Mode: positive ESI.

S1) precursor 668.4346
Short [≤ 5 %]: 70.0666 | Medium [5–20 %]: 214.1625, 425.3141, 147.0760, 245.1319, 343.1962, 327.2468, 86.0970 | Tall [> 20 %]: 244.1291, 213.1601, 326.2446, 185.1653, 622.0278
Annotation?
Ion C32H58N7O8+, likely [M+H]+ of C32H57N7O8; structure open. (p = 0.90). It comes off at 200 s.
Peak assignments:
86.0970: C5H12N+
147.0760: C5H11N2O3+
185.1653: C10H21N2O+
213.1601: C11H21N2O2+
244.1291: C10H18N3O4+
326.2446: C17H32N3O3+
425.3141: C22H41N4O4+

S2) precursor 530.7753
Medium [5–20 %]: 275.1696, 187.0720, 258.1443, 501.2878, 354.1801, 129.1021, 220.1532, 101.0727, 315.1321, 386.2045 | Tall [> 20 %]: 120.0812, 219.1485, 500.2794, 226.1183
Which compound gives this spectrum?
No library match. Formula: undetermined. Fragments with one fitting formula: 120.0812 C8H10N+. Commonly read as 120.0812 (phenylalanine immonium), though other structures fit. It comes off at 133 s.

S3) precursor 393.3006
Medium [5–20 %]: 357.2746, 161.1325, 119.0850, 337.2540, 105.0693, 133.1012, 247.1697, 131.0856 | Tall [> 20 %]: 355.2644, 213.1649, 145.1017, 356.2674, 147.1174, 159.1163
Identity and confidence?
The ion is C24H41O4+. It comes off at 312 s.

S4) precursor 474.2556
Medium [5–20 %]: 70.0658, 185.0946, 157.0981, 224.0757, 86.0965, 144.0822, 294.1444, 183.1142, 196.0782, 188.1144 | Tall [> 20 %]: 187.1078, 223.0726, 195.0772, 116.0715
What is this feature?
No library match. Formula: undetermined. Fragments with one fitting formula: 116.0715 C5H10NO2+, 86.0965 C5H12N+, 70.0658 C4H8N+. Commonly read as 70.0658 (proline immonium), though other structures fit. It comes off at 80 s.

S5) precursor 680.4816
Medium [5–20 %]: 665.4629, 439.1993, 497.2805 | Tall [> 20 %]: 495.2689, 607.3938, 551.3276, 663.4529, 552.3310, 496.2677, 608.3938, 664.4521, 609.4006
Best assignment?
Ion formula probably C42H67NO4P+. Likely class: Organic phosphoric acids and derivatives. (p = 0.86). It comes off at 675 s.
Peak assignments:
495.2689: C30H40O4P+
497.2805: C30H42O4P+
551.3276: C34H48O4P+
607.3938: C38H56O4P+
663.4529: C42H64O4P+
664.4521: C41H63NO4P+

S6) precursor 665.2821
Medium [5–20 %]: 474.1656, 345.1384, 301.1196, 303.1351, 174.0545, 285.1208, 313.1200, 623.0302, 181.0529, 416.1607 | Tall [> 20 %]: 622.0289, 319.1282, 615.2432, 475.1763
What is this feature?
Ion formula probably C34H41N4O10+. (p = 0.54). It comes off at 225 s.
Peak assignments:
174.0545: C10H8NO2+
285.1208: C11H17N4O5+
301.1196: C16H17N2O4+
303.1351: C16H19N2O4+
313.1200: C17H17N2O4+
319.1282: C16H19N2O5+
416.1607: C24H22N3O4+
474.1656: C26H24N3O6+
475.1763: C28H27O7+

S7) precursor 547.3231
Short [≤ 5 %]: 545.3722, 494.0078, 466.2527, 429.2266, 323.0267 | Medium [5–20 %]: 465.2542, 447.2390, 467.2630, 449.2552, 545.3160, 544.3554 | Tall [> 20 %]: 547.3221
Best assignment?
Ion formula probably C29H48NaO8+. A better scan would help confirm this. It comes off at 331 s.

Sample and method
Organism: Acinonyx jubatus
Acquired on: maXis
Study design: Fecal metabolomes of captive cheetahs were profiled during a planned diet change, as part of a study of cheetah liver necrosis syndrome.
Sample metadata: treatment: beef-only diet; extract: 50% methanol; material: feces; method: C18 UHPLC, maXis Q-TOF, positive mode
Title: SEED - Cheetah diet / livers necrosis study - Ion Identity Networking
